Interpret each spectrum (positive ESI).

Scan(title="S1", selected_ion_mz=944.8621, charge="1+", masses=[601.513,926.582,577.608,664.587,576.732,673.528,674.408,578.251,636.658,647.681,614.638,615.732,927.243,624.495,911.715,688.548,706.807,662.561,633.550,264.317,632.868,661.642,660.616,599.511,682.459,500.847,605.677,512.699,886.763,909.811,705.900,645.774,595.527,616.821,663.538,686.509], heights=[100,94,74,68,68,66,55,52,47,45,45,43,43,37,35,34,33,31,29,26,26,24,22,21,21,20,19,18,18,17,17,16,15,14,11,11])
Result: Best ion formula, uncertain: C60H114NO6+. Retention 27.8 min.

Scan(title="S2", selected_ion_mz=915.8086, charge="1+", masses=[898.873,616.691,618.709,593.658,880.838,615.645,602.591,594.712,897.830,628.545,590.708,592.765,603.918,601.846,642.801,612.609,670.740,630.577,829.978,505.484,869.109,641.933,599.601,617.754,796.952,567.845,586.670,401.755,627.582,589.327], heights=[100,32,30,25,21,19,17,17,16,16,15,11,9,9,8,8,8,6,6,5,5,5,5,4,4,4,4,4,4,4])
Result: Best ion formula, uncertain: C57H107N2O6+. This ion alone may not settle the call. Retention 27.8 min.

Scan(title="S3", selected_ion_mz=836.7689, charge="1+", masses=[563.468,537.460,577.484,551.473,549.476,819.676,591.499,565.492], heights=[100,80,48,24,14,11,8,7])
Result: Best ion formula, uncertain: C52H102NO6+. Much of the strong signal is not assigned to this ion. Retention 27.9 min.

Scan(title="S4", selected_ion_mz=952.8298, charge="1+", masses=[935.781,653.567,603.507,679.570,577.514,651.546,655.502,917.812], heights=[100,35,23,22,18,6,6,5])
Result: The ion is C61H110NO6+. Much of the strong signal is not assigned to this ion. Retention 27.9 min.

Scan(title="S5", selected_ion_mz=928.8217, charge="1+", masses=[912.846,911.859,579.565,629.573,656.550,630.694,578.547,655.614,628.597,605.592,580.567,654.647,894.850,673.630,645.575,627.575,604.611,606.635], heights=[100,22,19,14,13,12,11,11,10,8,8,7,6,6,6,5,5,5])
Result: The ion is C59H108NO6+. The selected precursor is its M+2 isotope peak. Retention 27.9 min.

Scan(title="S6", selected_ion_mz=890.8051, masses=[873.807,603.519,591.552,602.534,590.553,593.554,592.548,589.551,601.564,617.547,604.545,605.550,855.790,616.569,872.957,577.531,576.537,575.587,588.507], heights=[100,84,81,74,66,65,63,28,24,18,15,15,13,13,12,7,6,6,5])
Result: Best ion formula, uncertain: C56H106NO6+. The selected precursor is its M+2 isotope peak. Retention 28.0 min.

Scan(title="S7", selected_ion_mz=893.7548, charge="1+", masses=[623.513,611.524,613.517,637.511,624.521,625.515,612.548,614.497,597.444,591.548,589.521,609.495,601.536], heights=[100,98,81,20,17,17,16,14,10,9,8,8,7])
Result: The ion is C56H102NaO6+. Likely class: Glycerolipids. This scan alone may not settle the call. Confidence 0.94. Retention 28.0 min.
Assigned peaks: 625.515: C39H70NaO4+; 612.548: C41H72O3+•; 589.521: C38H69O4+

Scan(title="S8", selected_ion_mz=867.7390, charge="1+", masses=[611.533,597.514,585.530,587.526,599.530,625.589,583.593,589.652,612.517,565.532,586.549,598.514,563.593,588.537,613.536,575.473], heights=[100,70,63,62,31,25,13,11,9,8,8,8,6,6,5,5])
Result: Best ion formula, uncertain: C54H100NaO6+. This scan alone may not settle the call. Retention 28.0 min.

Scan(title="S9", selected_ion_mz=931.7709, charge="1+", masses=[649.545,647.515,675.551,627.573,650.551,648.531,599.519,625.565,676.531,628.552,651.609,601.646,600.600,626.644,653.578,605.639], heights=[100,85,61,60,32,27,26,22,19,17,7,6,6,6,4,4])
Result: The ion is C59H104NaO6+. This scan alone may not settle the call. Retention 28.0 min.

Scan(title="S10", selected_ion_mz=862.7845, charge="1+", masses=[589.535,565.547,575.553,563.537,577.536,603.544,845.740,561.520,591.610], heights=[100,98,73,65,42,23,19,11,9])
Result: The ion is C54H104NO6+. This scan alone may not settle the call. Retention 28.0 min.

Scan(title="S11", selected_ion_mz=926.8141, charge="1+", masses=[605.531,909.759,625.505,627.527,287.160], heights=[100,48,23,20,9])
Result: Best ion formula, uncertain: C59H108NO6+. Much of the strong signal is not assigned to this ion. Retention 28.1 min.

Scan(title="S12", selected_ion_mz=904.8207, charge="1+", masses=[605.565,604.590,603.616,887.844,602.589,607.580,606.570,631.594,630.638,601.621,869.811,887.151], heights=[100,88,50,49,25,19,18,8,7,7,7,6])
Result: The ion is C57H108NO6+. The selected precursor is its M+2 isotope peak. Retention 28.2 min.

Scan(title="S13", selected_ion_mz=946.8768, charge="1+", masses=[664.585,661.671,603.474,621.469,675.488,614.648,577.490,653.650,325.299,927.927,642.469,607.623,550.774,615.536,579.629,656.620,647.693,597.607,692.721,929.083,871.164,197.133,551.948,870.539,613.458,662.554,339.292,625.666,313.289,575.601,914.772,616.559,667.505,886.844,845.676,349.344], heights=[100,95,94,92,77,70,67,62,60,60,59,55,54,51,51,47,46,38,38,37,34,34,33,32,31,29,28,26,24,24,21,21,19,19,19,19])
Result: Best ion formula, uncertain: C60H116NO6+. Retention 28.2 min.

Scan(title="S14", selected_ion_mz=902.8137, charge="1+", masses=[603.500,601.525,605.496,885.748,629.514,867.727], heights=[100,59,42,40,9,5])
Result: Best ion formula, uncertain: C57H108NO6+. Likely class: Glycerolipids. Confidence 0.89. Retention 28.2 min.
Assigned peaks: 603.500: C38H67O5+

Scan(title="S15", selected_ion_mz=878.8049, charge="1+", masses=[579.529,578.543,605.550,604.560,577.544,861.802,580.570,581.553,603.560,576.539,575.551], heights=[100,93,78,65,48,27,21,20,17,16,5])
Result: The ion is C55H106NO6+. The selected precursor is its M+2 isotope peak. Retention 28.2 min.

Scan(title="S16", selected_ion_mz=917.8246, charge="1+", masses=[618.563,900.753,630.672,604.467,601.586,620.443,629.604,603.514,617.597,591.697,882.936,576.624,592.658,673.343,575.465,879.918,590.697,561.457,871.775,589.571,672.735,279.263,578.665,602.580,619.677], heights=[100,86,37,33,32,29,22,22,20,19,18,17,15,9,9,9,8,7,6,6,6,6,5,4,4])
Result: Best ion formula, uncertain: C57H109N2O6+. This ion alone may not settle the call. Retention 28.3 min.

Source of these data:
Species: Homo sapiens
Instrument: LTQ Velos ETD
Material: blood plasma
Clinical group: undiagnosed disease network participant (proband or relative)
Method: LC-MS/MS lipidomics positive mode
Title: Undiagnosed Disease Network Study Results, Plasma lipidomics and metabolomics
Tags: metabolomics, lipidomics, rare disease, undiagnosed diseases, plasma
